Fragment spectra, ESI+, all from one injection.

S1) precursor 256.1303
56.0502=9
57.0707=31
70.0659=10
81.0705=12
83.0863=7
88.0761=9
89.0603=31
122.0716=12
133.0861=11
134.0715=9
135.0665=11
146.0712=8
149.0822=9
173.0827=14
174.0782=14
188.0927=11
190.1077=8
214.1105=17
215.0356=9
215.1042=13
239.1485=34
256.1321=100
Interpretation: Probably not a sample metabolite as such: magnesium adduct ion, MgC10H21N4Cl+. Confidence 0.63. RT = 657 s

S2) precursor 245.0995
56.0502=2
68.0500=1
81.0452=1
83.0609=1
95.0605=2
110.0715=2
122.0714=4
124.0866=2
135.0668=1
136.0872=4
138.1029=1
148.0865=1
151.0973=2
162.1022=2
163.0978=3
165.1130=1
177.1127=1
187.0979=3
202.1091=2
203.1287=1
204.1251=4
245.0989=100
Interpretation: Fragments with one fitting formula: 138.1029 C7H12N3+, 136.0872 C7H10N3+, 135.0668 C6H7N4+, 124.0866 C6H10N3+, 122.0714 C6H8N3+, 110.0715 C5H8N3+, 95.0605 C5H7N2+, 83.0609 C4H7N2+, 81.0452 C4H5N2+, 68.0500 C4H6N+. No confident formula. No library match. RT = 660 s

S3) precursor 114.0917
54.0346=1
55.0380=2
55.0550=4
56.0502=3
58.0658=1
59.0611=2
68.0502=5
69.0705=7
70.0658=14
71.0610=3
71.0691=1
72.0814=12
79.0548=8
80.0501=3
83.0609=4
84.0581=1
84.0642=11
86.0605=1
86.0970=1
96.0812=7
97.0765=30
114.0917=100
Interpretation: Ion formula C6H12NO+; adduct and structure open. Confidence 1.00. RT = 683 s.
Peaks:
  114.0917 precursor
  96.0812 C6H10N+ (loss of H2O)
  86.0970 C5H12N+ (loss of CO)
  86.0605 C4H8NO+ (loss of C2H4)
  80.0501 C5H6N+ (loss of CH6O)
  79.0548 C6H7+ (loss of H2O + NH3)
  72.0814 C4H10N+ (loss of C2H2O)
  70.0658 C4H8N+ (loss of C2H4O)
  69.0705 C5H9+ (loss of CH3NO)
  68.0502 C4H6N+ (loss of C2H6O)
  58.0658 C3H8N+ (loss of C3H4O)
  56.0502 C3H6N+ (loss of C3H6O)
  55.0550 C4H7+ (loss of C2H5NO)
  54.0346 C3H4N+ (loss of C3H8O)

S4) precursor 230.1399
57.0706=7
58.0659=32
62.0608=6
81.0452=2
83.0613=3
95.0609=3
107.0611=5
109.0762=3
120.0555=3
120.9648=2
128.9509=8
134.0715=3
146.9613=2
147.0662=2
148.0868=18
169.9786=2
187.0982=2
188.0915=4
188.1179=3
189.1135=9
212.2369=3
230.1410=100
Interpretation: Likely formula C12H15N5 ([M+H]+, ion C12H16N5+). This scan alone may not settle the call. Confidence 0.73. RT = 693 s.
Peaks:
  230.1410 precursor
  189.1135 C10H13N4+ (loss of C2H3N)
  188.1179 C11H14N3+ (loss of CH2N2)
  187.0982 C10H11N4+ (loss of C2H5N)
  148.0868 C8H10N3+ (loss of C4H6N2)
  147.0662 C7H7N4+ (loss of C5H9N)
  134.0715 C7H8N3+ (loss of C5H8N2)
  120.0555 C6H6N3+ (loss of C6H10N2)
  109.0762 C6H9N2+ (loss of C6H7N3)
  107.0611 C6H7N2+ (loss of C6H9N3)
  95.0609 C5H7N2+ (loss of C7H9N3)
  83.0613 C4H7N2+ (loss of C8H9N3)
  81.0452 C4H5N2+ (loss of C8H11N3)
  58.0659 C3H8N+ (loss of C9H8N4)
  57.0706 C4H9+ (loss of C8H7N5)

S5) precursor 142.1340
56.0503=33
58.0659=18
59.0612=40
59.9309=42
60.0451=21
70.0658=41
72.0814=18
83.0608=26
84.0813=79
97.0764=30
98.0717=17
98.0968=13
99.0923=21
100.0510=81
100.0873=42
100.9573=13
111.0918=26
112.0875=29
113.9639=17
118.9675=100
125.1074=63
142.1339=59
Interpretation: Ion formula C7H16N3+; adduct and structure open. Confidence 0.96. RT = 709 s.
Peaks:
  142.1339 precursor
  125.1074 C7H13N2+ (loss of NH3)
  112.0875 C5H10N3+ (loss of C2H6)
  111.0918 C6H11N2+ (loss of CH5N)
  100.0873 C4H10N3+ (loss of C3H6)
  99.0923 C5H11N2+ (loss of C2H5N)
  98.0968 C6H12N+ (loss of CH4N2)
  98.0717 C4H8N3+ (loss of C3H8)
  97.0764 C5H9N2+ (loss of C2H7N)
  84.0813 C5H10N+ (loss of C2H6N2)
  83.0608 C4H7N2+ (loss of C3H9N)
  72.0814 C4H10N+ (loss of C3H6N2)
  70.0658 C4H8N+ (loss of C3H8N2)
  59.0612 C2H7N2+ (loss of C5H9N)
  58.0659 C3H8N+ (loss of C4H8N2)
  56.0503 C3H6N+ (loss of C4H10N2)

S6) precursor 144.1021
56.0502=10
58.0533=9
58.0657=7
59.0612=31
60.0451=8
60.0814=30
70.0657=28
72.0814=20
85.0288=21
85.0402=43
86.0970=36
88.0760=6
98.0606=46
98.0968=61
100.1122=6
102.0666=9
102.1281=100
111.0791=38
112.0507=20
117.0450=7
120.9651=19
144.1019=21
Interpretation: Ion formula C7H14NO2+; adduct and structure open. RT = 716 s

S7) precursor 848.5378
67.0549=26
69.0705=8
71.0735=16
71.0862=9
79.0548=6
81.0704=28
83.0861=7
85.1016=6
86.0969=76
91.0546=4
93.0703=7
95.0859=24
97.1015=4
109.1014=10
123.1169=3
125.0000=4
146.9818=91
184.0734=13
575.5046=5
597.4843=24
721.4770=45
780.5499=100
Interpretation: Fragments with one fitting formula: 109.1014 C8H13+, 95.0859 C7H11+, 93.0703 C7H9+, 86.0969 C5H12N+, 85.1016 C6H13+, 83.0861 C6H11+, 81.0704 C6H9+, 79.0548 C6H7+, 71.0862 C5H11+, 69.0705 C5H9+, 67.0549 C5H7+. No confident formula. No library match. RT = 725 s

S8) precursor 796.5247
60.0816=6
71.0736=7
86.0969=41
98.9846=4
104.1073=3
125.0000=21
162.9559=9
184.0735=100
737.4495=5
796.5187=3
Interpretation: Probably PC 34:2, C42H80NO8P, as [M+K]+. This ion alone may not settle the call. Confidence 0.83. RT = 728 s.
Peaks:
  796.5187 precursor
  162.9559 C2H5KO4P+
  86.0969 C5H12N+
  60.0816 C3H10N+

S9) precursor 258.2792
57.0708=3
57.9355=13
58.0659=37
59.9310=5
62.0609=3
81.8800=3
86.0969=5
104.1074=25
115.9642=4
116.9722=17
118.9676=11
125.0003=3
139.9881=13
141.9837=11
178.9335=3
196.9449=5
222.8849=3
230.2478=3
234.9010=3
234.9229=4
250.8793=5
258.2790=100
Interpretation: Tentative composition C16H36NO+. RT = 728 s

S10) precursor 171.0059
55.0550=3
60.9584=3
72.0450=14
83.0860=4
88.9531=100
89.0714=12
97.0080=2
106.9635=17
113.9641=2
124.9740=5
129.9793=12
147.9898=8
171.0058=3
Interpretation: No confident formula. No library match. RT = 730 s

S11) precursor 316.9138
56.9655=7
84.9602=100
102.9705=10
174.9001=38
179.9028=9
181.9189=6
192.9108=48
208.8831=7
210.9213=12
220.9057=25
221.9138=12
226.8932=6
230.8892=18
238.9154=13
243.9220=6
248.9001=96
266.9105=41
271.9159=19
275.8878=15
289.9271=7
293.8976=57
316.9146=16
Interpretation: Reads as inorganic or metal-containing ion. Confidence 0.80. RT = 739 s

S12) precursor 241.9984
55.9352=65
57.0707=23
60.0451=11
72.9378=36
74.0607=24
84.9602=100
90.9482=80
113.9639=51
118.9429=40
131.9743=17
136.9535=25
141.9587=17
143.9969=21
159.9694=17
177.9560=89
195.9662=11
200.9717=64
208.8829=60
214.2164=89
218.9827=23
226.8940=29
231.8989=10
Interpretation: Reads as inorganic or metal-containing ion. Confidence 0.80. RT = 743 s

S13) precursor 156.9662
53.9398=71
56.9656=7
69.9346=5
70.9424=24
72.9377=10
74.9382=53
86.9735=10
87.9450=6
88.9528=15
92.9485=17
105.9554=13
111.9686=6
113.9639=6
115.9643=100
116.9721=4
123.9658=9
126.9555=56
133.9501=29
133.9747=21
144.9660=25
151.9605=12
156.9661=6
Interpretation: Reads as inorganic or metal-containing ion. Confidence 0.80. RT = 746 s

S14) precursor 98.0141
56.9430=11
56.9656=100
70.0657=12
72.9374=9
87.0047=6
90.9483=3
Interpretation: Reads as inorganic or metal-containing ion. This scan alone may not settle the call. Confidence 0.72. RT = 749 s

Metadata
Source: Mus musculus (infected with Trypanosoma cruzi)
Acquired on: Q Exactive
Material: blood plasma
Health: acute Chagas disease
Method: polar C18, positive mode, Q Exactive
Treatment: vehicle
Extract: methanol (100%)
Latitude and longitude as deposited: 35.19 N, 97.44 W
Project: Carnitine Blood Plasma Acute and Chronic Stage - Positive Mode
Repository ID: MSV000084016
